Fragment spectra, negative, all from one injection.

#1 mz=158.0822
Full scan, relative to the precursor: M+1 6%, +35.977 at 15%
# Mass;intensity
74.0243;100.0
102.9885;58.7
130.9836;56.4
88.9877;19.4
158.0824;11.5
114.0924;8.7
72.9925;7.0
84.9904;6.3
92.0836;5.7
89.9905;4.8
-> Likely formula C7H13NO3 ([M-H]-, ion C7H12NO3-). Much of the strong signal is not assigned to this ion. tR 422 s. Energy setting: 40.

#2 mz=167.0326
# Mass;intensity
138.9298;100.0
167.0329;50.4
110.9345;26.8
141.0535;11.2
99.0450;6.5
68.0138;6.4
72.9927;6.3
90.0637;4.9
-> Ion formula C6H8NaO4-; adduct and structure open. Another ion of the same compound would help confirm this. Much of the strong signal is not assigned to this ion. The spectrum may be mixed. tR 423 s. Energy setting: 40.

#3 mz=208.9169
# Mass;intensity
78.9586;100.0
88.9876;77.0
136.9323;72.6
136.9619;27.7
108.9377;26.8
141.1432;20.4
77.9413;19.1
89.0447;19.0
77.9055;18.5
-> Likely inorganic or metal-containing ion. The spectrum may be mixed. tR 429 s. Energy setting: 40.

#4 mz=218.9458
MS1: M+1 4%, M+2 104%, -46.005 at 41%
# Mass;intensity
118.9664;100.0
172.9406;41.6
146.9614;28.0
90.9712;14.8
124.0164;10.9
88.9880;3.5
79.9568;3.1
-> Likely inorganic or metal-containing ion. tR 430 s. Energy setting: 40.

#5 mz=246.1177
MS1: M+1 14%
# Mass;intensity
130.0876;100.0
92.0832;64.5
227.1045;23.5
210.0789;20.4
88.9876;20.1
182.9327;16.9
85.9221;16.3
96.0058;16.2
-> Likely formula C10H18N2O5 ([M-H]-, ion C10H17N2O5-). What was isolated is the M+1 isotope of that ion. tR 434 s. Energy setting: 40.

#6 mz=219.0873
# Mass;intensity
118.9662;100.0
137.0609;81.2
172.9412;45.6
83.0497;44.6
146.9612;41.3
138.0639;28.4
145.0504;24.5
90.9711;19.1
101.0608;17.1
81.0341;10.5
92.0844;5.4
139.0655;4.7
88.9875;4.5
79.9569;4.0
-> Ion formula C9H15O6-; adduct and structure open. Much of the strong signal is not assigned to this ion. The spectrum may be mixed. tR 435 s. Energy setting: 40.

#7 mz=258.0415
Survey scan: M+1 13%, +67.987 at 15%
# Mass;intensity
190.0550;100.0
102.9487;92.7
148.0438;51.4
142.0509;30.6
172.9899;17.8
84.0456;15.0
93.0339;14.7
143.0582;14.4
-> [M-H+HCOONa]- of C7H13NO3S, probably N-acetyl-dl-methionine, CSCCC(NC(C)=O)C(=O)O. Another ion of the same compound would help confirm this. tR 437 s. Energy setting: 40.
Peak assignments: 190.0550 C7H12NO3S- (CHNaO2 lost); 172.9899 C4H6NaO4S- (C4H7NO lost); 148.0438 C5H10NO2S- (*NC(CCSC)C(=O)O); 142.0509 C6H8NO3- (*CCC(NC(C)=O)C(=O)O); 93.0339 C6H5O-; 84.0456 C4H6NO-

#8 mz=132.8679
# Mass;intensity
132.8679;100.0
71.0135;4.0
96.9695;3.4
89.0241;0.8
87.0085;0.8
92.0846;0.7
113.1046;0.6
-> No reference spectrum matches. Formula: undetermined. tR 441 s. Energy setting: 40.

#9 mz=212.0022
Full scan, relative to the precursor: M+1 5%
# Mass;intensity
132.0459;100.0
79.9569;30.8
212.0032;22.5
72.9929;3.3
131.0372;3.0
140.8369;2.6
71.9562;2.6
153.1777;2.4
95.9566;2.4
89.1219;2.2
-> Likely formula C8H7NO4S ([M-H]-, ion C8H6NO4S-). Class: Organic sulfuric acids and derivatives. A better scan would help confirm this. tR 444 s. Energy setting: 40.
Structure candidates for C8H7NO4S [M-H]-, most likely first: 43% Indoxyl sulfate, O=S(=O)(O)Oc1c[nH]c2ccccc12; 57% something else
Peak assignments: 212.0032 C8H6NO4S- (precursor); 132.0459 C8H6NO- (SO3 lost)

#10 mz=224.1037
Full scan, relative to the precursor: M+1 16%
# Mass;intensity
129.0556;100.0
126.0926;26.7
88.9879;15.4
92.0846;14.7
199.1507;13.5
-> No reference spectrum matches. Candidate ion formulas, none certain: C10H14N3O3- (57% of fragment height). If right, neutral C10H15N3O3, [M-H]-. If C10H14N3O3-: main product ions: 129.0556 C6H9O3-, 126.0926 C7H12NO-. tR 446 s. Energy setting: 40.

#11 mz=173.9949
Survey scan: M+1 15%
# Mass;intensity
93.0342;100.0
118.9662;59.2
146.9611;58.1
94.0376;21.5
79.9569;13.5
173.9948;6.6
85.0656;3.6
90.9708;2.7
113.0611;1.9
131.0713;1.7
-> Ion formula C6H5O4S-; adduct and structure open. What was isolated is the M+1 isotope of that ion. tR 447 s. Energy setting: 40.

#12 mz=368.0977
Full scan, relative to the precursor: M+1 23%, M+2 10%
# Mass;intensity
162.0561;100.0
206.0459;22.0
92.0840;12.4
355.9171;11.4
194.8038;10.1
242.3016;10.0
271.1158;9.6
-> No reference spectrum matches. Candidate ion formulas, none certain: C16H18NO9- (47% of fragment height). Neutral losses: C6H10O5 to 206.0459. tR 451 s. Energy setting: 40.

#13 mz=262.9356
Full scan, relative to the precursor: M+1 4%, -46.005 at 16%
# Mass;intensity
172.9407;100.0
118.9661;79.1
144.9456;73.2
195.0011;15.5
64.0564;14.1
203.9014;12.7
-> Likely inorganic or metal-containing ion. tR 453 s. Energy setting: 40.

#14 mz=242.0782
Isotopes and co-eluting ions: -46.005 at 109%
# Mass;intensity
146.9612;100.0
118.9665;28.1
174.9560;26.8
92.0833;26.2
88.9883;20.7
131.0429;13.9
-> Ion formula probably C9H12N3O5-. The call may need more than this one scan. Much of the strong signal is not assigned to this ion. tR 459 s. Energy setting: 40.

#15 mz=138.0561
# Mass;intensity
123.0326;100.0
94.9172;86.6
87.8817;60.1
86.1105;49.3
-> Likely formula C7H9NO2 ([M-H]-, ion C7H8NO2-). Much of the strong signal is not assigned to this ion. The spectrum may be mixed. tR 465 s. Energy setting: 40.

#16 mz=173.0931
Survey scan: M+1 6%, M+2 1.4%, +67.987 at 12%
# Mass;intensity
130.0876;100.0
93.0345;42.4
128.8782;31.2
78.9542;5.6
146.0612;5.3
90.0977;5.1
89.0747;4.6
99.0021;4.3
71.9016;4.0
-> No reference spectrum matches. Formula: undetermined. Neutral losses: HNCO to 130.0876. tR 471 s. Energy setting: 40.

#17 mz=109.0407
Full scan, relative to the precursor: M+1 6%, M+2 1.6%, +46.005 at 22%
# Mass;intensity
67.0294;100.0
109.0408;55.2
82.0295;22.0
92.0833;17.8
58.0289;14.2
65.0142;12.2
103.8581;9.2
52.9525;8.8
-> Likely formula C5H6N2O ([M-H]-, ion C5H5N2O-). A better scan would help confirm this. tR 473 s. Energy setting: 40.
Structure candidates for C5H6N2O [M-H]-, most likely first: 14% 1-Acetylimidazole, CC(=O)n1ccnc1; 6% 1-(2H-imidazol-2-yl)ethanone, CC(=O)C1N=CC=N1; 4% N-[(Z)-2-cyanoethenyl]acetamide, CC(=O)NC=CC#N; 4% 1-(1H-pyrazol-5-yl)ethanone, CC(=O)c1ccn[nH]1; 3% 1-(1H-imidazol-5-yl)ethenol, C=C(O)c1cnc[nH]1; 69% something else
Peak assignments: 109.0408 C5H5N2O- (precursor); 82.0295 C4H4NO- (HCN lost); 67.0294 C3H3N2- (C2H2O lost); 65.0142 C3HN2- (C2H4O lost)

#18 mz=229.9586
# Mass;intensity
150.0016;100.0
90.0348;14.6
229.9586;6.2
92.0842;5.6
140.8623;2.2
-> Likely formula C7H5NO4S2 ([M-H]-, ion C7H4NO4S2-). tR 476 s. Energy setting: 40.
Peak assignments: 229.9586 C7H4NO4S2- (precursor); 150.0016 C7H4NOS- (SO3 lost); 90.0348 C6H4N-

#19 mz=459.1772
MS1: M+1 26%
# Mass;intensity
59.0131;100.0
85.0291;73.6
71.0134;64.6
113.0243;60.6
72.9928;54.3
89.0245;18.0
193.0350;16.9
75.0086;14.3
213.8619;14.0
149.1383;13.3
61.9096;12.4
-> Ion formula probably C23H27N2O8-. tR 483 s. Energy setting: 40.
Structure candidates for C23H28N2O8 [M-H]-, most likely first: 20% CCN(Cc1ccncc1)C(=O)C(COC1OC(C(=O)O)C(O)C(O)C1O)c1ccccc1; 80% something else
Peak assignments: 193.0350 C6H9O7-; 113.0243 C5H5O3-; 89.0245 C3H5O3-; 85.0291 C4H5O2-; 75.0086 C2H3O3-; 72.9928 C2HO3-; 71.0134 C3H3O2-; 59.0131 C2H3O2-

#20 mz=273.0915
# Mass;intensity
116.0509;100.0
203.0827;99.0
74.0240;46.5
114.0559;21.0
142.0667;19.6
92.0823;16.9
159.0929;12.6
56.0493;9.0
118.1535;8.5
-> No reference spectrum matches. Formula: undetermined. The spectrum may be mixed. tR 485 s. Energy setting: 40.

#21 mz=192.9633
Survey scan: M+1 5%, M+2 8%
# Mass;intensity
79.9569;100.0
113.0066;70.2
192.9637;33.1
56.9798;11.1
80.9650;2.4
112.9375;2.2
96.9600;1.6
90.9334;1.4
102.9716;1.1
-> Likely formula C5H6O4S2 ([M-H]-, ion C5H5O4S2-). tR 486 s. Energy setting: 40.
Peak assignments: 192.9637 C5H5O4S2- (precursor); 113.0066 C5H5OS- (SO3 lost); 56.9798 C2HS-

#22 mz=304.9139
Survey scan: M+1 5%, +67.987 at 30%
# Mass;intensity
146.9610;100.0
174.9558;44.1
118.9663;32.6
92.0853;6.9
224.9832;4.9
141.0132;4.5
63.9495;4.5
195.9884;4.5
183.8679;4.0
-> Likely inorganic or metal-containing ion. tR 489 s. Energy setting: 40.

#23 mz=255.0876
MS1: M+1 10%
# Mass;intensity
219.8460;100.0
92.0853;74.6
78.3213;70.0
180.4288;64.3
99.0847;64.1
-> Ion formula C12H15O6-; adduct and structure open. A better scan would help confirm this. Much of the strong signal is not assigned to this ion. tR 489 s. Energy setting: 40.

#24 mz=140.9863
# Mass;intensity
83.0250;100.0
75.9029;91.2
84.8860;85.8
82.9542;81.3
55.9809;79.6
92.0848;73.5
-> Likely inorganic or metal-containing ion. The spectrum may be mixed. tR 492 s. Energy setting: 40.

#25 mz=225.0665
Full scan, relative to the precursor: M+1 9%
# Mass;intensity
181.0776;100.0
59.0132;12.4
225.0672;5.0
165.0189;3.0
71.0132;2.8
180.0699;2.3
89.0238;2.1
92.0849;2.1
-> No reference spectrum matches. Candidate ion formulas, none certain: C13H9N2O2- (47% of fragment height). Neutral losses: CO2 to 181.0776. tR 498 s. Energy setting: 40.

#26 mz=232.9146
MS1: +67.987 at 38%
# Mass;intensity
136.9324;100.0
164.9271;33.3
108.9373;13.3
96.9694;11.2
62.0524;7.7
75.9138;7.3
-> Likely inorganic or metal-containing ion. tR 500 s. Energy setting: 40.

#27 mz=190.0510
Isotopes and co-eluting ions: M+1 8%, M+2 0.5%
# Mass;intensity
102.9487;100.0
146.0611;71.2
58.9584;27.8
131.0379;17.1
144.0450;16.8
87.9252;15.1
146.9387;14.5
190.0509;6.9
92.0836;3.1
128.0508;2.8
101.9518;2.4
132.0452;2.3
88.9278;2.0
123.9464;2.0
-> Ion formula C10H8NO3-; adduct and structure open. Much of the strong signal is not assigned to this ion. tR 508 s. Energy setting: 40.

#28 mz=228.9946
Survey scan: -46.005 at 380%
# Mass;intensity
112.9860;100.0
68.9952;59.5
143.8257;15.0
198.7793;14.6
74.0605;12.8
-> Ion formula probably C4H3F6O4-. Another ion of the same compound would help confirm this. tR 511 s. Energy setting: 40.
Peak assignments: 112.9860 C2F3O2-; 68.9952 CF3-

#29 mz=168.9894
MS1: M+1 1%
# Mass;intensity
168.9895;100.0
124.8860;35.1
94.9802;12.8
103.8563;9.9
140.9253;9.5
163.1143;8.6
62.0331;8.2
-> Likely inorganic or metal-containing ion. tR 512 s. Energy setting: 40.

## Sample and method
Sample origin: Canis lupus familiaris
MS platform: Thermo Q Exactive Orbitrap
Material: serum
Sample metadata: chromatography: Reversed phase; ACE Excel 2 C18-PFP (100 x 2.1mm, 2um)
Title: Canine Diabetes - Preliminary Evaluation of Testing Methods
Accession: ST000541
